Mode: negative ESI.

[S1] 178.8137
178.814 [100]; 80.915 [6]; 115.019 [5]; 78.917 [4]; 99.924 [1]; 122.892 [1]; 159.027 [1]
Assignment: Reads as inorganic or metal-containing ion. RT 278 s. Collision energy 30.

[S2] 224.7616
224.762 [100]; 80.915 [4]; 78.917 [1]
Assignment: Reads as inorganic or metal-containing ion. This scan alone may not settle the call. RT 278 s. Collision energy 30.

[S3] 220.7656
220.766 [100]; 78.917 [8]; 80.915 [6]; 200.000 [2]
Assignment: Reads as inorganic or metal-containing ion. This scan alone may not settle the call. RT 279 s. Collision energy 30.

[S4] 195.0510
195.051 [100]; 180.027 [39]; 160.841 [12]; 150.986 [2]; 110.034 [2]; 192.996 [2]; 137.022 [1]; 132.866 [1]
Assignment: [M-H]- of C7H8N4O3; best candidate, uncertain: 1,7-dimethyluric acid, Cn1c(=O)[nH]c2[nH]c(=O)n(C)c2c1=O. RT 280 s. Collision energy 30.
Possible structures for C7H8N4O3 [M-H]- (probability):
  1,7-dimethyluric acid, Cn1c(=O)[nH]c2[nH]c(=O)n(C)c2c1=O: 0.57
  6,8-dihydroxy-3,7-dimethylpurin-2-one, Cn1c(=O)[nH]c(=O)c2c1[nH]c(=O)n2C: 0.07
  1,3-dimethyluric acid, Cn1c(=O)c2[nH]c(=O)[nH]c2n(C)c1=O: 0.05
  something else: 0.31
Peak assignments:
  110.034 = C4H4N3O-
  180.027 = C6H4N4O3-•
  195.051 = C7H7N4O3- (precursor)

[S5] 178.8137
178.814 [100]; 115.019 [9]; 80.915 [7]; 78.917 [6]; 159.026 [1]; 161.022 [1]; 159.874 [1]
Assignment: Reads as inorganic or metal-containing ion. RT 281 s. Collision energy 30.

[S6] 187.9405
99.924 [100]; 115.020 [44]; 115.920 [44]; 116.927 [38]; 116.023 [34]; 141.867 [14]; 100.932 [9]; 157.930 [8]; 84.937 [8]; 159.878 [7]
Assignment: Reads as inorganic or metal-containing ion. RT 282 s. Collision energy 30.

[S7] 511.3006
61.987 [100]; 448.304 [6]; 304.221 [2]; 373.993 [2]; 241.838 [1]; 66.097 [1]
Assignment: Formula candidates: C26H43N2O8- (score 0.19, explains 79%). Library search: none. RT 283 s. Collision energy 30.

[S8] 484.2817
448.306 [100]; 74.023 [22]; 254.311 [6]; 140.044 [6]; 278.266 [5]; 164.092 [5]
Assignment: Ion formula probably C26H43ClNO5-. RT 283 s. Collision energy 30.

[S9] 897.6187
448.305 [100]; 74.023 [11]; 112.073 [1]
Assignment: Ion formula probably C52H85N2O10-. RT 284 s. Collision energy 30.
Peak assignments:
  74.023 = C2H4NO2-

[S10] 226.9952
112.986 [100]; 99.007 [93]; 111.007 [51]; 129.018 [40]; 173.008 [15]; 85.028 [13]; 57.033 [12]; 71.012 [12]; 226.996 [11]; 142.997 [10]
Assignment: Likely formula C6H9ClO7 ([M-H]-, ion C6H8ClO7-). RT 285 s. Collision energy 30.
Possible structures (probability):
  O=C1OC(C(O)CO)C2(O)OC12O as [M+Cl]-: 0.08
  5-[(1S)-1,2-dihydroxyethyl]-4-hydroperoxyoxolane-2,3-dione, O=C1OC(C(O)CO)C(OO)C1=O as [M+Cl]-: 0.07
  5-[(1S)-1,2-dihydroxyethyl]-3,3-dihydroxyoxolane-2,4-dione, O=C1OC(C(O)CO)C(=O)C1(O)O as [M+Cl]-: 0.06
  O=C(O)C(O)C(O)C(Cl)C(O)C(=O)O as [M-H]- (in silico): 0.04
  something else: 0.75
Peak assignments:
  57.033 = C3H5O-
  71.012 = C3H3O2-
  85.028 = C4H5O2-
  99.007 = C4H3O3-
  111.007 = C5H3O3-
  112.986 = C4HO4-
  129.018 = C5H5O4-
  142.997 = C5H3O5-
  173.008 = C6H5O6-
  226.996 = C6H8ClO7- (precursor)

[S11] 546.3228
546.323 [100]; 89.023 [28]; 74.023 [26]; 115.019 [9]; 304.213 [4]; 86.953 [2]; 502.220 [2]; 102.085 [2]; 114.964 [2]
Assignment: Small ions: 89.023 C3H5O3-, 74.023 C2H4NO2-. Formula: undetermined. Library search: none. RT 285 s. Collision energy 30.

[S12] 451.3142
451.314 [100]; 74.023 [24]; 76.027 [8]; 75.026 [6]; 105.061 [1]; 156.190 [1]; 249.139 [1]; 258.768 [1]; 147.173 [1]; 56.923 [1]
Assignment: Small ions: 74.023 C2H4NO2-. Formula candidates: C25H43N2O5- (score 0.15, explains 43%). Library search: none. RT 285 s. Collision energy 30.

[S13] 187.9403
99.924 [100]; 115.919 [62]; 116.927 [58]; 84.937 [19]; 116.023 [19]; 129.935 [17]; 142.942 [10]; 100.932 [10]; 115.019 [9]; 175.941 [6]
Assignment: Reads as inorganic or metal-containing ion. RT 285 s. Collision energy 30.

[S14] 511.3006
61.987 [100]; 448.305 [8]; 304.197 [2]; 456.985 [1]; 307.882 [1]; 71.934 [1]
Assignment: Formula candidates: C26H43N2O8- (score 0.19, explains 81%). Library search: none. RT 286 s. Collision energy 30.

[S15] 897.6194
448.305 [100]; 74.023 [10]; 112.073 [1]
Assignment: Ion formula probably C52H85N2O10-. RT 288 s. Collision energy 30.
Peak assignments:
  74.023 = C2H4NO2-

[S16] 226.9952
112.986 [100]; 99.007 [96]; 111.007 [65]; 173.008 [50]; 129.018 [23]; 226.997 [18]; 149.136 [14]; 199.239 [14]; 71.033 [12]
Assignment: Likely formula C6H9ClO7 ([M-H]-, ion C6H8ClO7-). This scan alone may not settle the call. RT 288 s. Collision energy 30.
Possible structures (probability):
  O=C1OC(C(O)CO)C2(O)OC12O as [M+Cl]-: 0.06
  5-[(1S)-1,2-dihydroxyethyl]-4-hydroperoxyoxolane-2,3-dione, O=C1OC(C(O)CO)C(OO)C1=O as [M+Cl]-: 0.05
  5-[(1S)-1,2-dihydroxyethyl]-3,3-dihydroxyoxolane-2,4-dione, O=C1OC(C(O)CO)C(=O)C1(O)O as [M+Cl]-: 0.05
  O=C(O)C(O)C(O)C(Cl)C(O)C(=O)O as [M-H]- (in silico): 0.03
  something else: 0.81
Peak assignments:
  99.007 = C4H3O3-
  111.007 = C5H3O3-
  112.986 = C4HO4-
  129.018 = C5H5O4-
  173.008 = C6H5O6-
  226.997 = C6H8ClO7- (precursor)

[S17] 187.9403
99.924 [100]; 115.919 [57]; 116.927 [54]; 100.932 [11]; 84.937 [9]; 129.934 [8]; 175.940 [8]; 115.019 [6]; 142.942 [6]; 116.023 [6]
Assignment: Reads as inorganic or metal-containing ion. RT 288 s. Collision energy 30.

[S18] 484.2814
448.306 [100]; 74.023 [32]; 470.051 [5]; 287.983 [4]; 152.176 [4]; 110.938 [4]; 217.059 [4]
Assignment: Ion formula probably C26H43ClNO5-. RT 289 s. Collision energy 30.

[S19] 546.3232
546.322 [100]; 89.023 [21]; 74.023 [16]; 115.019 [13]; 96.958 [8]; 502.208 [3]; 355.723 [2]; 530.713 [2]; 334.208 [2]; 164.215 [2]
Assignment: Small ions: 89.023 C3H5O3-, 74.023 C2H4NO2-. Formula: undetermined. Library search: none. RT 291 s. Collision energy 30.

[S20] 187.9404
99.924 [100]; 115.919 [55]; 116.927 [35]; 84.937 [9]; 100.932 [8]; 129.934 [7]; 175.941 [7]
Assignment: Reads as inorganic or metal-containing ion. RT 291 s. Collision energy 30.

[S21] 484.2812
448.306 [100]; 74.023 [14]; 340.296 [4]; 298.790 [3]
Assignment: Ion formula probably C26H43ClNO5-. RT 293 s. Collision energy 30.

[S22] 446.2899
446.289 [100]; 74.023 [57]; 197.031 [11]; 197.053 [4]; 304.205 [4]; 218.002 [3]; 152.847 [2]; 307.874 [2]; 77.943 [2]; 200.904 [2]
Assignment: Likely formula C26H41NO5 ([M-H]-, ion C26H40NO5-). This scan alone may not settle the call. RT 293 s. Collision energy 30.
Possible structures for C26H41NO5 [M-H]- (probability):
  7-oxo-glycolithocholate, CC(CCC(=O)NCC(=O)O)C1CCC2C3C(=O)CC4CC(O)CCC4(C)C3CCC12C: 0.25
  CC(CCC(=O)NCC(=O)O)C1CCC2C3CCC4CC(O)CCC4(C)C3CC(=O)C12C (in silico): 0.03
  something else: 0.72
Peak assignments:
  74.023 = C2H4NO2-
  197.031 = C8H7NO5-•
  446.289 = C26H40NO5- (precursor)

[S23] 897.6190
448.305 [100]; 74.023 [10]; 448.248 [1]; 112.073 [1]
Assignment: Ion formula probably C52H85N2O10-. RT 294 s. Collision energy 30.
Peak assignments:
  74.023 = C2H4NO2-

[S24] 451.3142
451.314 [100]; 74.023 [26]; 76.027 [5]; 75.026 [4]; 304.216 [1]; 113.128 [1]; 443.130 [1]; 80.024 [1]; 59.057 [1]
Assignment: Small ions: 74.023 C2H4NO2-. Formula candidates: C25H43N2O5- (score 0.12, explains 60%). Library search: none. RT 294 s. Collision energy 30.

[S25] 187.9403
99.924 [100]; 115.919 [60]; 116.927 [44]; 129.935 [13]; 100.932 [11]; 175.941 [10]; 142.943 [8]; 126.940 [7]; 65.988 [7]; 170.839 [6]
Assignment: Reads as inorganic or metal-containing ion. RT 294 s. Collision energy 30.

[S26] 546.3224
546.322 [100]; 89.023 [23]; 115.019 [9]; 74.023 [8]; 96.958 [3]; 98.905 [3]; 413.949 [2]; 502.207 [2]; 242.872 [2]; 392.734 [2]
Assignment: Small ions: 89.023 C3H5O3-, 74.023 C2H4NO2-. Formula: undetermined. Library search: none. RT 295 s. Collision energy 30.

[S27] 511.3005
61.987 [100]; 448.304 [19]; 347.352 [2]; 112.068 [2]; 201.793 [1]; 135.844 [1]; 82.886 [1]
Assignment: Formula candidates: C26H43N2O8- (score 0.37, explains 70%). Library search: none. RT 296 s. Collision energy 30.

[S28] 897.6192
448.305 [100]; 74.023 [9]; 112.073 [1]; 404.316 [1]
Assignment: Ion formula probably C52H85N2O10-. RT 297 s. Collision energy 30.
Peak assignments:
  74.023 = C2H4NO2-

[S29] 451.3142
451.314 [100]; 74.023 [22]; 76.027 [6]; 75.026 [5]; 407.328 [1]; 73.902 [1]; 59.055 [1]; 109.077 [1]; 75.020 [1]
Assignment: Small ions: 74.023 C2H4NO2-. Formula candidates: C25H43N2O5- (score 0.19, explains 63%). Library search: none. RT 297 s. Collision energy 30.

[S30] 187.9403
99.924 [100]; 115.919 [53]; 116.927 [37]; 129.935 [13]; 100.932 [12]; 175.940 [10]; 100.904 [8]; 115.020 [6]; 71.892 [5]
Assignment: Reads as inorganic or metal-containing ion. RT 298 s. Collision energy 30.

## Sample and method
Organism: Homo sapiens
Mass spectrometer: Thermo Q Exactive Plus Orbitrap
Study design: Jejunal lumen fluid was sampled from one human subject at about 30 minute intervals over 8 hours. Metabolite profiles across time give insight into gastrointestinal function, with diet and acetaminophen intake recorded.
Material: jejunum lumen supernatant
Method: HILIC, negative mode
Time: time point 18
This injection: factor: Time point 18
Data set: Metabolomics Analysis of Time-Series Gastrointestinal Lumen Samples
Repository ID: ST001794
